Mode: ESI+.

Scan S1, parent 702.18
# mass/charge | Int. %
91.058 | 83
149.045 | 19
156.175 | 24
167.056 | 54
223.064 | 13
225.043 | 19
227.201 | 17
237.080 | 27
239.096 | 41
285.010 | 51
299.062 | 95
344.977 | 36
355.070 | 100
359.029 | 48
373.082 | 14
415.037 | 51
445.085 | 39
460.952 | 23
Reads as siloxane background ion. It comes off at 752 s.

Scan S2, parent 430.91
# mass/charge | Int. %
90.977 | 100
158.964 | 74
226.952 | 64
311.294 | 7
Reads as inorganic or metal-containing ion. It comes off at 756 s.

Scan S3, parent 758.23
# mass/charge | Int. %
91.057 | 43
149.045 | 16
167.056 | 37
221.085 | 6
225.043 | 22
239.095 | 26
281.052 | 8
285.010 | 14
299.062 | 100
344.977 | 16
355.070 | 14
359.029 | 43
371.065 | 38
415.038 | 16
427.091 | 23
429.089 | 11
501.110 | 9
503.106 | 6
Reads as siloxane background ion. It comes off at 757 s.

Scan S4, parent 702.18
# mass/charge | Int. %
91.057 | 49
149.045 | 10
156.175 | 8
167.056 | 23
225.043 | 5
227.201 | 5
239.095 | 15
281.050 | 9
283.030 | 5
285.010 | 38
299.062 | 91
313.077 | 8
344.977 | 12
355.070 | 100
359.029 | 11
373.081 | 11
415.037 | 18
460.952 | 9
Reads as siloxane background ion. It comes off at 758 s.

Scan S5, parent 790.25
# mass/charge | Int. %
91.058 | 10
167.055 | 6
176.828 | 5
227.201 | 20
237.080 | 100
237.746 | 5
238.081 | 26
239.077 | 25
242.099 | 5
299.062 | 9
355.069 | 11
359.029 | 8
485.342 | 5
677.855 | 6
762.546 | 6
Reads as siloxane background ion. A better scan would help confirm this. It comes off at 760 s.

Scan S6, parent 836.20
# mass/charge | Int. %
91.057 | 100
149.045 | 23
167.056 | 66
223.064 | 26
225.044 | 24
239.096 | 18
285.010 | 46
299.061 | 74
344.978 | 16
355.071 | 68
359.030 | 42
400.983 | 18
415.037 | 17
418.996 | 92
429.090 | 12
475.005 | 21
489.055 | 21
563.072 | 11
Reads as siloxane background ion. It comes off at 761 s.

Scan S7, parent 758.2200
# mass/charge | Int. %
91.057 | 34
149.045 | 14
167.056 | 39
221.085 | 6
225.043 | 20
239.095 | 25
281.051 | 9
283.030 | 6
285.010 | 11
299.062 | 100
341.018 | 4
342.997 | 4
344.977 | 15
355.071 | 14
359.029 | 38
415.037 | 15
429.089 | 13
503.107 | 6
Reads as siloxane background ion. It comes off at 762 s.

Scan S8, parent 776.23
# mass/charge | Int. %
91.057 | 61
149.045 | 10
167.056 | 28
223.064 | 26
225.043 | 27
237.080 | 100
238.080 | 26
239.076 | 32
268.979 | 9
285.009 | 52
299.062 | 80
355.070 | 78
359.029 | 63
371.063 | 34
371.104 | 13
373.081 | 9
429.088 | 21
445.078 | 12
Reads as siloxane background ion. It comes off at 762 s.

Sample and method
Source given for the study: environmental samples
Instrument: Q Exactive
Setting: coral reef, Moorea
Material: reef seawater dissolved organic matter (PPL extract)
Extract: solid-phase extraction (PPL)
Project: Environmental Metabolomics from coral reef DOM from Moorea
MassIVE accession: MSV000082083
